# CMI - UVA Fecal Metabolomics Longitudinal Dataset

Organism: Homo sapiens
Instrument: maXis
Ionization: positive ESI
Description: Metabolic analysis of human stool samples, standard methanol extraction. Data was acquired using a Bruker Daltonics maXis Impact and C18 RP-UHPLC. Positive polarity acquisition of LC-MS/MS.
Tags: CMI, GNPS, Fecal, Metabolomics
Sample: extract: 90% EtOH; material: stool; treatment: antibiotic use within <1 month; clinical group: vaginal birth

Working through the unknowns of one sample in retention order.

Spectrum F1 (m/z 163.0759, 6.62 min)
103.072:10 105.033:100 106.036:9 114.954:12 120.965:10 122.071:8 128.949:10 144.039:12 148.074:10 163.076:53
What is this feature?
Likely formula C10H10O2 ([M+H]+, ion C10H11O2+). (p = 0.86).
Assigned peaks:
105.033: C7H5O+ loss of C3H6O
163.076: C10H11O2+ precursor
Ranked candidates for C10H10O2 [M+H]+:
0.28 Benzoylacetone, CC(=O)CC(=O)c1ccccc1
0.19 1-(7-methoxycyclohepta-1,3,4,6-tetraen-1-yl)ethanone, COC1=CC=C=CC=C1C(C)=O
0.13 Allyl benzoate, C=CCOC(=O)c1ccccc1
0.40 something else

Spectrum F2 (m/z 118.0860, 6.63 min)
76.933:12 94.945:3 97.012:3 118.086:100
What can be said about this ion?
Composition C5H12NO2+; not identified further. A better scan would help confirm this.

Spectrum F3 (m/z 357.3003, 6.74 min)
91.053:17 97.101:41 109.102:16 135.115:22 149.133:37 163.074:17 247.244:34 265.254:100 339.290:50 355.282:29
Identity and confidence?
Composition C21H41O4+; not identified further.

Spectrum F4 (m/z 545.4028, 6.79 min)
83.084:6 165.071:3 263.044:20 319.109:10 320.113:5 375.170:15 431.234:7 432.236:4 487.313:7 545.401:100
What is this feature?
No confident formula. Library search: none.

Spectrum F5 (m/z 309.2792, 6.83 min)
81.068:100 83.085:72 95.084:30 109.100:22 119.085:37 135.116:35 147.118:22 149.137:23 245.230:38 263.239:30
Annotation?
Composition C20H37O2+; not identified further.

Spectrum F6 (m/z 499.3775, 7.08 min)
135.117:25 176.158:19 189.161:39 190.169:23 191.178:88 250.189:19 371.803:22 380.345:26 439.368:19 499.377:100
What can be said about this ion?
Best ion formula, uncertain: C32H51O4+. A better scan would help confirm this.

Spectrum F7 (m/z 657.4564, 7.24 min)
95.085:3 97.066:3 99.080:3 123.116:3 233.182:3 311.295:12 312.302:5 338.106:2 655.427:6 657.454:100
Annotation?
Fragments with one fitting formula: 123.116 C9H15+, 95.085 C7H11+. No confident formula. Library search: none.

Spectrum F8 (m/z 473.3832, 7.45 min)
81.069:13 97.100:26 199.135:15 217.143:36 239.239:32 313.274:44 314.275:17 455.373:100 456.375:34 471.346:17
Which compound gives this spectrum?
Best ion formula, uncertain: C27H53O6+.
Assigned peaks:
81.069: C6H9+
217.143: C11H21O4+
313.274: C19H37O3+
455.373: C27H51O5+ loss of H2O

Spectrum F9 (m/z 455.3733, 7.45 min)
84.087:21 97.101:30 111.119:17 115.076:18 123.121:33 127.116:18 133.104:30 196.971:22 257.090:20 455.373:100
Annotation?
Composition C27H51O5+; not identified further. Another ion of the same compound would help confirm this. Much of the strong signal is not assigned to this ion.

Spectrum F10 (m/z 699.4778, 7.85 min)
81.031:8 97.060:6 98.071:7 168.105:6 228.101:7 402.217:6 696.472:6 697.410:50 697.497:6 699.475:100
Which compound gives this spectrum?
Fragments with one fitting formula: 98.071 C4H8N3+. No confident formula. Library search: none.

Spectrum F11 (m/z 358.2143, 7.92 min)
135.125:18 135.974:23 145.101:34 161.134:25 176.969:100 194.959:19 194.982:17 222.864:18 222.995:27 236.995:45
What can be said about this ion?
Fragments with one fitting formula: 145.101 C11H13+. No confident formula. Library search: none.

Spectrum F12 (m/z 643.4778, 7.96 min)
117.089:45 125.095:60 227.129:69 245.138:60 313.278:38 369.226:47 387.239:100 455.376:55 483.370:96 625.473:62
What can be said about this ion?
Composition C36H67O9+; not identified further. A better scan would help confirm this.

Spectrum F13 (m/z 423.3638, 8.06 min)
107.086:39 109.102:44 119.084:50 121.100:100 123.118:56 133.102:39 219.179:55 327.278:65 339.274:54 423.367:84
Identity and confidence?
No confident formula. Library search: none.

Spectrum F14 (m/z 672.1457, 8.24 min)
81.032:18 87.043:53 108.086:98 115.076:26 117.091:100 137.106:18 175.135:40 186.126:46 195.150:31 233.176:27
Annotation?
Fragments with one fitting formula: 115.076 C6H11O2+, 87.043 C4H7O2+. No confident formula. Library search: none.

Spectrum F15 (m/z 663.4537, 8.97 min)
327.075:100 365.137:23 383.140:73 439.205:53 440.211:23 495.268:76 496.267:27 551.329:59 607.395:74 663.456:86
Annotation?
Composition C42H64O4P+; not identified further.

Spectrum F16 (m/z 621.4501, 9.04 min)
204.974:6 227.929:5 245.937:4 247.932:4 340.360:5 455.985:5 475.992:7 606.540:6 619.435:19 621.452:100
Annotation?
Best ion formula, uncertain: C38H62NaO5+. Another ion of the same compound would help confirm this.

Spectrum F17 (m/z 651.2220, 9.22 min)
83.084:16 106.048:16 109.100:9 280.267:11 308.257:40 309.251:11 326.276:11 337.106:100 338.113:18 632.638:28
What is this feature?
Best ion formula, uncertain: C36H36NaO10+.

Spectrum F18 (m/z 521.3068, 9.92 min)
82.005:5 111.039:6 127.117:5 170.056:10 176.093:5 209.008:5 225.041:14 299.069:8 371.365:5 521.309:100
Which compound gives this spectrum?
Fragments with one fitting formula: 170.056 C6H8N3O3+. No confident formula. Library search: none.

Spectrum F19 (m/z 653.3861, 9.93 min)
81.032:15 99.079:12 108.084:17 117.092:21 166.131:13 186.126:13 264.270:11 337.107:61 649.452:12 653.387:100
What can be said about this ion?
Fragments with one fitting formula: 117.092 C6H13O2+. No confident formula. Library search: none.
